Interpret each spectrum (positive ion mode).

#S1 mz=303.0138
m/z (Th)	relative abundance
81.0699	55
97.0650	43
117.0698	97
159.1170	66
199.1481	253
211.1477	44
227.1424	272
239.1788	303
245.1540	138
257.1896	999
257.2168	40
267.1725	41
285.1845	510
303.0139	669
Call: Composition C12H9ClN2NaO4+; not identified further. This ion alone may not settle the call. Much of the strong signal is not assigned to this ion. tR 683 s.

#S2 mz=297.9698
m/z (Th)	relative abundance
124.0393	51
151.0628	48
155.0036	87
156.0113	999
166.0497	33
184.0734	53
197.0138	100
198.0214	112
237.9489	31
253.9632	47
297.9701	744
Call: Formula candidates: C9H10Cl2NO4S+ (score 0.45, explains 73%). tR 689 s.

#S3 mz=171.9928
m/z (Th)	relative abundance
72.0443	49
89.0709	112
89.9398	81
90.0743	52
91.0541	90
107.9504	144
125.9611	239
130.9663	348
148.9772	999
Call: Likely inorganic or metal-containing ion. tR 683 s.

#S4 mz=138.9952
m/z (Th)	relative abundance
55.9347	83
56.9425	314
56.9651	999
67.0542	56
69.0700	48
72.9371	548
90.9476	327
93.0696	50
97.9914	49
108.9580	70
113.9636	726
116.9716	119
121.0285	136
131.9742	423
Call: Likely inorganic or metal-containing ion. tR 686 s.

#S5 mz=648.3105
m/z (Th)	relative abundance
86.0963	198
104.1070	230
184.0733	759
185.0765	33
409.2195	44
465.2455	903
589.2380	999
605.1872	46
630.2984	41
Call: C28H52NNaO12P+; most likely C28H52NO12P as [M+Na]+. No structure assigned. tR 687 s.
Assigned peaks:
  86.0963 = C5H12N+
  104.1070 = C5H14NO+
  409.2195 = C20H34NaO7+
  589.2380 = C25H43NaO12P+ loss of C3H9N

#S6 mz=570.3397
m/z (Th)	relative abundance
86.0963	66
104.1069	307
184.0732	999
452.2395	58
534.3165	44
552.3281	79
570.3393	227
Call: Tentatively the lipid LPC 18:1;O3 (C26H52NO10P, [M+H]+). tR 681 s.
Assigned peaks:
  86.0963 = C5H12N+
  104.1069 = C5H14NO+
  184.0732 = C5H15NO4P+
  452.2395 = C20H39NO8P+ loss of C6H14O2
  552.3281 = C26H51NO9P+ loss of H2O
  570.3393 = precursor

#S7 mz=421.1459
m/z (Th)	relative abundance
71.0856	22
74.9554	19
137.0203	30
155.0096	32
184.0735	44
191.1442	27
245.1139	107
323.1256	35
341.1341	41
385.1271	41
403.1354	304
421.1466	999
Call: C19H26NaO9+; most likely C19H26O9 as [M+Na]+. No structure assigned. tR 680 s.
Assigned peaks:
  71.0856 = C5H11+
  137.0203 = C5H6NaO3+
  184.0735 = C9H12O4+•
  245.1139 = C13H18NaO3+ loss of C6H8O6
  403.1354 = C19H24NaO8+ loss of H2O
  421.1466 = precursor

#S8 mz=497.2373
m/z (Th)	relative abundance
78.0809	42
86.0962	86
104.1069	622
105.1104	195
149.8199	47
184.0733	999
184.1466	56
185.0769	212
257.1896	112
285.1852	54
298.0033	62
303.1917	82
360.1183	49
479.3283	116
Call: Low-mass fragments fit 104.1069 C5H14NO+, 86.0962 C5H12N+. Often a marker: 104.1069 (choline); isomers are possible. tR 684 s.

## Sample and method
Species: Homo sapiens
Preparation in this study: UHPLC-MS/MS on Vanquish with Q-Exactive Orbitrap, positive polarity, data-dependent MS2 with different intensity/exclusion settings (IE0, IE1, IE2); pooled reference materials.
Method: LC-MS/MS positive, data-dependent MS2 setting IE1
Material: plasma
Dataset: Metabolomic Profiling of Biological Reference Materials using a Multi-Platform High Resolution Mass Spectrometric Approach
Tags: Metabolomics, Biofluid
